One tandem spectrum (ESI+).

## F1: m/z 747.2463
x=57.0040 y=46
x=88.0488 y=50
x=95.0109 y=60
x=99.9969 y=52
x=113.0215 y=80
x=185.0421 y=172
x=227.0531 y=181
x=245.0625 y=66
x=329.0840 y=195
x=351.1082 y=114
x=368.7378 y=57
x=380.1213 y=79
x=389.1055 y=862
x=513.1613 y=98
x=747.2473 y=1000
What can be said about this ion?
Likely formula C34H44O17 ([M+Na]+, ion C34H44NaO17+). (p = 0.73). tR 3.1 min.
Annotated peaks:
- 95.0109: C3H4NaO2+
- 113.0215: C3H6NaO3+
- 185.0421: C6H10NaO5+
- 227.0531: C8H12NaO6+
- 329.0840: C12H18NaO9+
- 351.1082: C17H19O8+
- 389.1055: C14H22NaO11+
- 747.2473: precursor

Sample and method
Species named by the depositors: Homo sapiens
Mass spectrometer: Q Exactive
Method: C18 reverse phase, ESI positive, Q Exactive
Extract: methanol-water (1:1)
Project: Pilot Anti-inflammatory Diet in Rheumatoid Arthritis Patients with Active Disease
Keywords: rheumatoid arthritis, diet
